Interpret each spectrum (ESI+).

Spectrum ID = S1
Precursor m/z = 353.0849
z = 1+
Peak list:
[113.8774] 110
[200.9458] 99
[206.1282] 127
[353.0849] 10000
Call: The ion is C11H22KO10+. This ion alone may not settle the call. RT 506 s. Collision energy 30.

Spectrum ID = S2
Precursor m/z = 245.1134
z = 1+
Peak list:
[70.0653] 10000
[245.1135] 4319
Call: [M+H]+ of C10H16N2O5; probably Prolylglutamic acid, O=C(O)CCC(NC(=O)C1CCCN1)C(=O)O or a near isomer. Class: Carboxylic acids and derivatives. RT 503 s. Collision energy 30.
Peak assignments: 245.1135 C10H17N2O5+ precursor; 70.0653 C4H8N+
Structure candidates for C10H16N2O5 [M+H]+, most likely first: Prolylglutamic acid, O=C(O)CCC(NC(=O)C1CCCN1)C(=O)O 0.80; none of these 0.20

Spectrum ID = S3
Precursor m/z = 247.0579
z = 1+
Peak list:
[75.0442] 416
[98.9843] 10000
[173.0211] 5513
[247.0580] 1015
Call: [M+H]+ of C6H15O8P, probably glycero-3-phospho-(1'-glycerol), O=P(O)(OCC(O)CO)OCC(O)CO. RT 506 s. Collision energy 30.
Peak assignments: 247.0580 C6H16O8P+ precursor; 173.0211 C3H10O6P+; 98.9843 H4O4P+; 75.0442 C3H7O2+
Structure candidates for C6H15O8P [M+H]+, most likely first: glycero-3-phospho-(1'-glycerol), O=P(O)(OCC(O)CO)OCC(O)CO 0.72; O=P(O)(OCC(O)CO)OC(CO)CO 0.04; none of these 0.24

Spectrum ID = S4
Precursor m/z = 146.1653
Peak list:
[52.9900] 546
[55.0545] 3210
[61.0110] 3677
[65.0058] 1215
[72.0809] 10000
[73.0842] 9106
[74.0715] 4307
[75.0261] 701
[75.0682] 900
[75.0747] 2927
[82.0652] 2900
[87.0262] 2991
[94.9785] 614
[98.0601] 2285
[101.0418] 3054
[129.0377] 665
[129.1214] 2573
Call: Tentatively spermidine, NCCCCNCCCN or a related isomer (C7H19N3, [M+H]+). Some main peaks are unassigned, so the spectrum may be mixed. The spectrum may be mixed. RT 506 s. Collision energy 30.

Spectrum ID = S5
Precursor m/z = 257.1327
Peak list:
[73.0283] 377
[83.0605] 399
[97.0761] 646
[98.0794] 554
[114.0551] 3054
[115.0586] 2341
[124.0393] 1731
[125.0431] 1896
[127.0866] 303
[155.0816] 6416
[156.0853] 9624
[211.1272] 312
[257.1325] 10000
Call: The ion is C11H18N3O4+. Class: Carboxylic acids and derivatives. What was isolated is the M+1 isotope of that ion. RT 504 s. Collision energy 30.

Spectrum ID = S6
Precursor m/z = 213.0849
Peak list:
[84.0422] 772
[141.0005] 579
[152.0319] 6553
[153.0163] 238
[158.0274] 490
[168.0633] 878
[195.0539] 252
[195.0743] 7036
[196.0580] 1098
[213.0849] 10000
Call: Neutral losses: NH3 to 196.0580, H2O to 195.0743, CH3NO to 168.0633, C5H7NO3 to 84.0422. RT 505 s. Collision energy 30.

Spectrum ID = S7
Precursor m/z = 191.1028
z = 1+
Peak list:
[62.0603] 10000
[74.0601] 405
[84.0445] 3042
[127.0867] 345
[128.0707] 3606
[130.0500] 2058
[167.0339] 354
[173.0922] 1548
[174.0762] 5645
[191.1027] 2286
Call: Tentatively n5-(2-hydroxyethyl)-l-glutamine, NC(CCC(=O)NCCO)C(=O)O (C7H14N2O4, [M+H]+). Class: Carboxylic acids and derivatives. RT 503 s. Collision energy 30.
Peak assignments: 191.1027 C7H15N2O4+ precursor; 174.0762 C7H12NO4+; 173.0922 C7H13N2O3+; 130.0500 C5H8NO3+; 128.0707 C6H10NO2+; 84.0445 C4H6NO+; 74.0601 C3H8NO+; 62.0603 C2H8NO+
Structure candidates for C7H14N2O4 [M+H]+, most likely first: n5-(2-hydroxyethyl)-l-glutamine, NC(CCC(=O)NCCO)C(=O)O 0.65; 2-amino-5-(2-aminoethoxy)-5-oxopentanoic acid, NCCOC(=O)CCC(N)C(=O)O 0.12; none of these 0.23

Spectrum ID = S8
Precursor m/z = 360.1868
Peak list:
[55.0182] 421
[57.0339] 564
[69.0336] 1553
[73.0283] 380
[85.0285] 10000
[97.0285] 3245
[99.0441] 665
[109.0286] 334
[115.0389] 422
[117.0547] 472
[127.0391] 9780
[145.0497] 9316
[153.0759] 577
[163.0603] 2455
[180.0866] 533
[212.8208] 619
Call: Likely formula C13H26O10 ([M+NH4]+, ion C13H30NO10+). The spectrum may be mixed. RT 503 s. Collision energy 30.
Peak assignments: 180.0866 C6H14NO5+; 163.0603 C6H11O5+; 153.0759 C5H13O5+; 145.0497 C6H9O4+; 127.0391 C6H7O3+; 117.0547 C5H9O3+; 115.0389 C5H7O3+; 99.0441 C5H7O2+; 97.0285 C5H5O2+; 85.0285 C4H5O2+; 69.0336 C4H5O+; 57.0339 C3H5O+; 55.0182 C3H3O+

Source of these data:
Sample origin: Arabidopsis thaliana
Mass spectrometer: Thermo Q Exactive HF hybrid Orbitrap
Method: HILIC amide, positive mode
Material: plant tissue
Title: Arabidopsis Nit1 knockout metabolomics
